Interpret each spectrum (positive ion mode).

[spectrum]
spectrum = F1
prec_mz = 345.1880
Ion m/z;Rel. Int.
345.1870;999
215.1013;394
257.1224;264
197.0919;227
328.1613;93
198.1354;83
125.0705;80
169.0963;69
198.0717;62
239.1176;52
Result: Neutral losses: NH3 to 328.1613. Small ions: 125.0705 C6H9N2O+. No confident formula. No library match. Eluted at 31 s.

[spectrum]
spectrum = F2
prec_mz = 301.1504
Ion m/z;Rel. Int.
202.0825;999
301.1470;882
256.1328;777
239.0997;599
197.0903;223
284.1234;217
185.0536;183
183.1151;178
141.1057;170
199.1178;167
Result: Neutral losses: NH3 to 284.1234. No confident formula. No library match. Eluted at 41 s.

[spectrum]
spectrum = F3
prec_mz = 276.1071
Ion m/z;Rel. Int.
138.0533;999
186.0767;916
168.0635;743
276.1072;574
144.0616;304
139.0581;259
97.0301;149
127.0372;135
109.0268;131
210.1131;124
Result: Best ion formula, uncertain: C11H18NO7+. Eluted at 45 s.

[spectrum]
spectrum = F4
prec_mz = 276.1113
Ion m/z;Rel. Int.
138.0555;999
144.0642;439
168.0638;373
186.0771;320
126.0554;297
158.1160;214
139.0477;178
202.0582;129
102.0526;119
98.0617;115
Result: No confident formula. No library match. Eluted at 52 s.

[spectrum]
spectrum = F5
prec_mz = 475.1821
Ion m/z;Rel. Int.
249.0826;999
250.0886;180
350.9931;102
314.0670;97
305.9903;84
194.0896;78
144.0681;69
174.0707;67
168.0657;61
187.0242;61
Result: Small ions: 168.0657 C8H10NO3+. No confident formula. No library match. Eluted at 58 s.

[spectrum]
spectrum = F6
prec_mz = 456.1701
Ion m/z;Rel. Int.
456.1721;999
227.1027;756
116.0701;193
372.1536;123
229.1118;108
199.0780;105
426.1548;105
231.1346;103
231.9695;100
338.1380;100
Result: Small ions: 116.0701 C5H10NO2+. No confident formula. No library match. Eluted at 66 s.

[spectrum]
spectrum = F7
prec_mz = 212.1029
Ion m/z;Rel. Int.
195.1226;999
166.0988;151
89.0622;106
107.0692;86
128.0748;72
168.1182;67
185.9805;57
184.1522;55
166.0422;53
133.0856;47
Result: Best ion formula, uncertain: C9H14N3O3+. The call may need more than this one scan. Much of the strong signal is not assigned to this ion. Eluted at 97 s.

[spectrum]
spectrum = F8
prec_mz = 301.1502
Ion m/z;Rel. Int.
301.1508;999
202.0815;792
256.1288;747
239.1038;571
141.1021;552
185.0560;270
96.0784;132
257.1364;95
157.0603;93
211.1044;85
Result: Neutral losses: CH3NO to 256.1288. Small ions: 157.0603 C6H9N2O3+, 141.1021 C7H13N2O+. No confident formula. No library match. Eluted at 105 s.

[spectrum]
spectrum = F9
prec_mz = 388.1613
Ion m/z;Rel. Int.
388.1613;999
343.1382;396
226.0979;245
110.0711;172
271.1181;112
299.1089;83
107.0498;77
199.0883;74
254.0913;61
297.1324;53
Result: Neutral losses: CH3NO to 343.1382. Small ions: 110.0711 C5H8N3+. Possible markers: 110.0711 (histidine immonium). No confident formula. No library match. Eluted at 105 s.

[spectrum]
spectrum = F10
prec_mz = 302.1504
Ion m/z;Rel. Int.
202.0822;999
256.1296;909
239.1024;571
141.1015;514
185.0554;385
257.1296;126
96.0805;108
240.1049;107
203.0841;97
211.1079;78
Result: Small ions: 141.1015 C7H13N2O+, 96.0805 C6H10N+. No confident formula. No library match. Eluted at 108 s.

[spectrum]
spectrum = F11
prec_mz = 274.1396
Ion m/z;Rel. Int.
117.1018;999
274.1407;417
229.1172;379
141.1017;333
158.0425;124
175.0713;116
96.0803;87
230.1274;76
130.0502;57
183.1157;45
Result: Neutral losses: CH3NO to 229.1172. Small ions: 141.1017 C7H13N2O+, 117.1018 C5H13N2O+, 96.0803 C6H10N+. Ranked ion formulas (unconfirmed): C11H20N3O5+ 0.44. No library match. Eluted at 114 s.

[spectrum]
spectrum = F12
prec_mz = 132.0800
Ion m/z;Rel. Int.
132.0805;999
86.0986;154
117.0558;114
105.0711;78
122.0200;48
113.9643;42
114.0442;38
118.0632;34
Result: Best ion formula, uncertain: C9H10N+. This scan alone may not settle the call. Eluted at 117 s.

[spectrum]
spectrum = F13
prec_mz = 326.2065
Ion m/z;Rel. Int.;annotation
213.1223;999;C10H17N2O3+
326.2054;406;precursor
211.1440;274;C11H19N2O2+
209.0899;239;
181.0952;227;
116.0683;207;
183.1481;204;C10H19N2O+
86.0972;116;
212.1428;110;C15H18N+
214.1245;104;
Result: Ion C16H28N3O4+, likely [M+H]+ of C16H27N3O4; structure open. Eluted at 120 s.
Candidates for C16H27N3O4 [M+H]+, with the chance of each: Ile-Pro-Pro, CCC(C)C(N)C(=O)N1CCCC1C(=O)N1CCCC1C(=O)O, p=39% | Leu-Pro-Pro, CC(C)CC(N)C(=O)N1CCCC1C(=O)N1CCCC1C(=O)O, p=27% | Pro-Ile-Pro, CCC(C)C(NC(=O)C1CCCN1)C(=O)N1CCCC1C(=O)O, p=3% | something else, p=31%

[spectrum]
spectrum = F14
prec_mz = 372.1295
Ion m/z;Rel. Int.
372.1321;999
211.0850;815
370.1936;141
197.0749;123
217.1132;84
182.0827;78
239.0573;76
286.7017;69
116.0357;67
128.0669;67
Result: No confident formula. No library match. Eluted at 120 s.

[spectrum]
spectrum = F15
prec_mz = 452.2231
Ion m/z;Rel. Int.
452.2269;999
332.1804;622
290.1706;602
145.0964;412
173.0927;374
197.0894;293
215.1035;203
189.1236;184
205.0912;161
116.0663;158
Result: Neutral losses: C6H10O5 to 290.1706. Small ions: 145.0964 C6H13N2O2+. No confident formula. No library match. Eluted at 121 s.

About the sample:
Source: Homo sapiens
MS platform: maXis impact HD
Study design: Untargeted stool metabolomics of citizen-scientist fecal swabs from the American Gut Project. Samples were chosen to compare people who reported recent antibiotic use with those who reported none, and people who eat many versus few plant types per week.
Extract: 90% ethanol-water
Method: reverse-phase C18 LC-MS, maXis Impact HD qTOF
Material: stool (fecal swab)
Dataset: American Gut Phase 1 - Metabolomics
MassIVE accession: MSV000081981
